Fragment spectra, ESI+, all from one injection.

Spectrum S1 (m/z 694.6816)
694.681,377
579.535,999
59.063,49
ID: Likely inorganic or metal-containing ion. RT 8.7 min.

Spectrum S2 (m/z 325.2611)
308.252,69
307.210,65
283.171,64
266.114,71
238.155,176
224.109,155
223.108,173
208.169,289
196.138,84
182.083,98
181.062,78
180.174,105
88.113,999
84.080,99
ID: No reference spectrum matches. No formula scored well. Small ions: 88.113 C5H14N+, 84.080 C5H10N+. RT 8.7 min.

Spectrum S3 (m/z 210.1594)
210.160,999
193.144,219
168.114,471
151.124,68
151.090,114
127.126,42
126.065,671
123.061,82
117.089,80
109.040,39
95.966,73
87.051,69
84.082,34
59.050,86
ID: Best ion formula, uncertain: C11H20N3O+. This scan alone may not settle the call. RT 8.7 min.

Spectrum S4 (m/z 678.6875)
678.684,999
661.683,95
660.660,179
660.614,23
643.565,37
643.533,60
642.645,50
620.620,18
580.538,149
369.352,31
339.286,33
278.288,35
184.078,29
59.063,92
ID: Likely inorganic or metal-containing ion. This scan alone may not settle the call. RT 8.7 min.

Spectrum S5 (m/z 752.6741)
653.683,163 C43H89O3+ loss of C3HNO3
653.659,416
652.659,268 C42H86NO3+
650.640,132
635.644,447
634.641,213
633.632,152
611.536,123
549.486,497 C35H65O4+
392.286,122
361.276,132
102.127,115
88.113,999
88.077,123
ID: Best ion formula, uncertain: C46H90NO6+. This scan alone may not settle the call. RT 8.8 min.

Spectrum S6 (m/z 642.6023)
642.604,208 C39H80NO5+ precursor
625.574,35
607.564,999 C39H75O4+ loss of H2O + NH3
369.339,22
341.305,156 C21H41O3+
ID: Best ion formula, uncertain: C39H80NO5+. RT 8.8 min.

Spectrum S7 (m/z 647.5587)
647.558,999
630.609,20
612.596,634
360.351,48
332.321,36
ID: Best ion formula, uncertain: C39H76NaO5+. RT 8.8 min.

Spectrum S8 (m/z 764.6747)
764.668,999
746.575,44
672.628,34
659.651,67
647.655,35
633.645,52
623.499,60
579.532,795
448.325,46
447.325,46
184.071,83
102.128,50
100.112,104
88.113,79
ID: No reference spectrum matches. No formula scored well. Small ions: 102.128 C6H16N+, 100.112 C6H14N+, 88.113 C5H14N+. RT 8.8 min.

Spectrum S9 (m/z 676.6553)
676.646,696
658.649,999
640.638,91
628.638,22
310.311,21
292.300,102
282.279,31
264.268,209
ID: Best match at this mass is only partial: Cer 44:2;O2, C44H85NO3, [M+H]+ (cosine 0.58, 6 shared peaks). Tentative formulas, best first: C44H86NO3+ (91% of fragment height). Under C44H86NO3+: fragments: 658.649 C44H84NO2+, 640.638 C44H82NO+, 292.300 C20H38N+, 264.268 C18H34N+. Precursor loses H2O to 658.649. RT 8.8 min.

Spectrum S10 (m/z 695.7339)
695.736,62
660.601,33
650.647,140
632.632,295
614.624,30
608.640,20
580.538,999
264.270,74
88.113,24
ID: Likely inorganic or metal-containing ion. RT 8.9 min.

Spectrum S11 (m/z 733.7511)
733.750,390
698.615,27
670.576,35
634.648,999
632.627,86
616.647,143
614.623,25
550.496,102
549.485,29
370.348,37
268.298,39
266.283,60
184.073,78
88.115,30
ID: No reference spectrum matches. Tentative formulas, best first: C48H97N2O2+ (32% of fragment height). RT 8.9 min.

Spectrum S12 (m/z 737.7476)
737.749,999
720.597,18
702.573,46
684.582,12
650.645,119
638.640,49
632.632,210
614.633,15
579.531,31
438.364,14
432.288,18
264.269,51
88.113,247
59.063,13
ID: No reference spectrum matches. Tentative formulas, best first: C47H97N2O3+ (36% of fragment height). Small ions: 88.113 C5H14N+. RT 8.9 min.

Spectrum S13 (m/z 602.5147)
602.516,999 C38H68NO4+ precursor
584.558,16
572.559,8
537.246,15
266.281,16
212.148,14
133.086,8
88.112,369 C5H14N+
88.079,48
ID: Best ion formula, uncertain: C38H68NO4+. This scan alone may not settle the call. RT 9.0 min.

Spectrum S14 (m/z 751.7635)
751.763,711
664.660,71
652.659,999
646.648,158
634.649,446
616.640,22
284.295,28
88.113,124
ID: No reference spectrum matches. Tentative formulas, best first: C48H99N2O3+ (79% of fragment height). Small ions: 88.113 C5H14N+. RT 9.0 min.

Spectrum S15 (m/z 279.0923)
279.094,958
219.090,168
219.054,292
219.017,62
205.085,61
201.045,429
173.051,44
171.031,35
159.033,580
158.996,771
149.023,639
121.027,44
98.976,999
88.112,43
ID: Composition C18H16OP+; not identified further. Much of the strong signal is not assigned to this ion. RT 9.0 min.

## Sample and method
Run type: pooled QC
Method: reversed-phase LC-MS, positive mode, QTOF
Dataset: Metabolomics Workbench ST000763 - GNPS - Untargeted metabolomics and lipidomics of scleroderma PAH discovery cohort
